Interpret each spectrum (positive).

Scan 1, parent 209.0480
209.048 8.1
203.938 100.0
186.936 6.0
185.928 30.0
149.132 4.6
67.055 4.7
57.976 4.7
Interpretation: Likely inorganic or metal-containing ion. A better scan would help confirm this. Estimated probability 0.78. RT 610 s.

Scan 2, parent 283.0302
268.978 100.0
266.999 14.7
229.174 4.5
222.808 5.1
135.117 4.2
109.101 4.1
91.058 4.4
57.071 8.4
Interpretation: Likely inorganic or metal-containing ion. Estimated probability 0.80. RT 622 s.

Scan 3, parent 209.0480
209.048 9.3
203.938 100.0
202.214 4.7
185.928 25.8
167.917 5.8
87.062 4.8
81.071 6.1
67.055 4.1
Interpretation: Likely inorganic or metal-containing ion. Estimated probability 0.80. RT 623 s.

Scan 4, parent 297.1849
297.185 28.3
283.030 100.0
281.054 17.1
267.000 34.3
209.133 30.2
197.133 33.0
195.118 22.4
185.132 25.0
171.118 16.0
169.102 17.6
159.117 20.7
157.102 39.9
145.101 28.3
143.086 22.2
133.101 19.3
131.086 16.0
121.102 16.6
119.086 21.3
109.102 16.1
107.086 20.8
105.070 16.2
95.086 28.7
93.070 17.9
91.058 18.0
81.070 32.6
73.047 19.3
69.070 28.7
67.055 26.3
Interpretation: Composition C20H25O2+; not identified further. Estimated probability 1.00. RT 615 s.
Peak formulas, by exact mass: 67.055 C5H7+; 69.070 C5H9+; 81.070 C6H9+; 93.070 C7H9+; 95.086 C7H11+; 105.070 C8H9+; 107.086 C8H11+; 109.102 C8H13+; 119.086 C9H11+; 121.102 C9H13+; 131.086 C10H11+; 133.101 C10H13+; 143.086 C11H11+; 145.101 C11H13+; 157.102 C12H13+; 159.117 C12H15+; 169.102 C13H13+; 171.118 C13H15+; 195.118 C15H15+; 197.133 C15H17+; 209.133 C16H17+; 297.185 C20H25O2+ (precursor)

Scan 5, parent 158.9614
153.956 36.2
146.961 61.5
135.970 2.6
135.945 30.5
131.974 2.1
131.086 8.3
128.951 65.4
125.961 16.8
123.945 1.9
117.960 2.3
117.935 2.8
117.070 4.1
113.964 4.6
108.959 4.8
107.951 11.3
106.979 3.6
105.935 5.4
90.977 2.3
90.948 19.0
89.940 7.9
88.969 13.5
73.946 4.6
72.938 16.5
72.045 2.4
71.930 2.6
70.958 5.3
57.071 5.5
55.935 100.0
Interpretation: Likely inorganic or metal-containing ion. Estimated probability 0.80. RT 604 s.

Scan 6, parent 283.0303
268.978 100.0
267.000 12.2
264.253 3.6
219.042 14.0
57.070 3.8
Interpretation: Likely inorganic or metal-containing ion. A better scan would help confirm this. Estimated probability 0.78. RT 607 s.

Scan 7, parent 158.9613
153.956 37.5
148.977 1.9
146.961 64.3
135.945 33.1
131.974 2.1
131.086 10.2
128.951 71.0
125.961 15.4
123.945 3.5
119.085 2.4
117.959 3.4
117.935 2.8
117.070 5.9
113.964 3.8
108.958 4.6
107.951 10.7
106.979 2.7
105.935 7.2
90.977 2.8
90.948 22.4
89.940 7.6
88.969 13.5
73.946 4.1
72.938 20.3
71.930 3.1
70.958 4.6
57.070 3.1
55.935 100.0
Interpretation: Likely inorganic or metal-containing ion. Estimated probability 0.80. RT 590 s.

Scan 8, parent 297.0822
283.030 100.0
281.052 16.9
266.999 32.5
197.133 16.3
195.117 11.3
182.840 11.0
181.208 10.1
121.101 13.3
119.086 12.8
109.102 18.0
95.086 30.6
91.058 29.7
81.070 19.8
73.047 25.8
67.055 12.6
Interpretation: By mass alone: 95.086 C7H11+, 81.070 C6H9+, 67.055 C5H7+. RT 585 s.

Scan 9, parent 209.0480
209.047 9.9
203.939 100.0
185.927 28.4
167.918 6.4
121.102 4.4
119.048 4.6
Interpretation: Likely inorganic or metal-containing ion. A better scan would help confirm this. Estimated probability 0.78. RT 599 s.

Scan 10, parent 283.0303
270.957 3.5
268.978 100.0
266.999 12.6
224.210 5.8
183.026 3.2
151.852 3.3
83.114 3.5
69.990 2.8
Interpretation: Likely inorganic or metal-containing ion. Estimated probability 0.80. RT 583 s.

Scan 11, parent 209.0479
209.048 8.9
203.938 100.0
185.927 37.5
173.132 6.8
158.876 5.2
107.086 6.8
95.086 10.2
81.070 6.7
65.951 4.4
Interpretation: Likely inorganic or metal-containing ion. Estimated probability 0.80. RT 593 s.

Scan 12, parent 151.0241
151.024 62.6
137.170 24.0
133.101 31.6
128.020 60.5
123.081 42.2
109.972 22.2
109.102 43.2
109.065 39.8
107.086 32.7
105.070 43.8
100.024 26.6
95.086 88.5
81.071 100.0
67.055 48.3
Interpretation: Unassigned. RT 598 s.

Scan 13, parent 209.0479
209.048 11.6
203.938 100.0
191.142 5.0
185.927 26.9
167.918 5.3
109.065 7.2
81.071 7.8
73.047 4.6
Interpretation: Likely inorganic or metal-containing ion. Estimated probability 0.80. RT 587 s.

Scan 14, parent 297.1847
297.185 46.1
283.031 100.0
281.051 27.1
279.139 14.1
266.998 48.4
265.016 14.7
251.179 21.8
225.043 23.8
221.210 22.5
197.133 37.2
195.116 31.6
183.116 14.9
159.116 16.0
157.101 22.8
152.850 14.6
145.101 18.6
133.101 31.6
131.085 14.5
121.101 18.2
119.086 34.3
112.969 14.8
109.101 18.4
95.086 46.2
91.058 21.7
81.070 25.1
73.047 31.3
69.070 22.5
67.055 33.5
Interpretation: Composition C20H25O2+; not identified further. Estimated probability 1.00. RT 587 s.
Peak formulas, by exact mass: 67.055 C5H7+; 69.070 C5H9+; 81.070 C6H9+; 95.086 C7H11+; 109.101 C8H13+; 119.086 C9H11+; 121.101 C9H13+; 131.085 C10H11+; 133.101 C10H13+; 145.101 C11H13+; 157.101 C12H13+; 159.116 C12H15+; 197.133 C15H17+; 251.179 C19H23+; 297.185 C20H25O2+ (precursor)

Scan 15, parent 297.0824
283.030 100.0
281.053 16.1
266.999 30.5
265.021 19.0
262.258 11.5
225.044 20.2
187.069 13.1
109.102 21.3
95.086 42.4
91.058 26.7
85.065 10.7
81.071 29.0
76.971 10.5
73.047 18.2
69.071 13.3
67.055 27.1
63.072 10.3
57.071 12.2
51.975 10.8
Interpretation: By mass alone: 95.086 C7H11+. RT 610 s.

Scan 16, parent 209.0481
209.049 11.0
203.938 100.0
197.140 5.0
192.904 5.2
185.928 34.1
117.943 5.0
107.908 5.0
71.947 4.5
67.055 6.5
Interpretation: Likely inorganic or metal-containing ion. A better scan would help confirm this. Estimated probability 0.78. RT 616 s.

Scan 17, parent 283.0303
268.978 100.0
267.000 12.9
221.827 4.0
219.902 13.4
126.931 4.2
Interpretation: Likely inorganic or metal-containing ion. Estimated probability 0.65. RT 617 s.

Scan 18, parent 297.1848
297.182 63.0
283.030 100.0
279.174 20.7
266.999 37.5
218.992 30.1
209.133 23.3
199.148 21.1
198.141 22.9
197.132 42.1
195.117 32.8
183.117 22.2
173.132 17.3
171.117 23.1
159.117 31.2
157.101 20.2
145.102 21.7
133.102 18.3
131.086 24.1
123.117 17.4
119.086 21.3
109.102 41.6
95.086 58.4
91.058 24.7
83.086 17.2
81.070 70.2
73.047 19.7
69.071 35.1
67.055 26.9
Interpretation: Mass differences fit H2O to 279.174. By mass alone: 171.117 C13H15+, 157.101 C12H13+, 145.102 C11H13+, 131.086 C10H11+, 123.117 C9H15+, 119.086 C9H11+, 109.102 C8H13+, 95.086 C7H11+, 83.086 C6H11+, 81.070 C6H9+, 67.055 C5H7+. RT 598 s.

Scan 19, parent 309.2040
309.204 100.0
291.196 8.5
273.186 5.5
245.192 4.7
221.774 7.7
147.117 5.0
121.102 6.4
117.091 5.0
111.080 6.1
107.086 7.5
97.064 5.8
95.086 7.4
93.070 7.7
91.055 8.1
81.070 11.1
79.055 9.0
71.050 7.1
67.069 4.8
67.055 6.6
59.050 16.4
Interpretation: Best ion formula, uncertain: C16H30NaO4+. This spectrum alone may not be enough to confirm it. Estimated probability 0.61. RT 584 s.
Peak formulas, by exact mass: 59.050 C3H7O+; 67.055 C5H7+; 71.050 C4H7O+; 79.055 C6H7+; 81.070 C6H9+; 91.055 C7H7+; 93.070 C7H9+; 95.086 C7H11+; 97.064 C6H9O+; 107.086 C8H11+; 111.080 C7H11O+; 117.091 C6H13O2+; 121.102 C9H13+; 147.117 C11H15+; 309.204 C16H30NaO4+ (precursor)

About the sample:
Species: Nostoc sp. PCC 7120
Mass spectrometer: Q Exactive HF
Preparation in this study: Supernatant SPE or methanol-water (4:1) cell pellet extraction; Kinetex C18 micro-flow column, positive ESI, data-dependent MS/MS on Q Exactive HF.
Run details: method: C18 reverse phase, positive ESI, Q Exactive HF; extract: solid-phase extraction of supernatant; material: culture supernatant (SPE)
Data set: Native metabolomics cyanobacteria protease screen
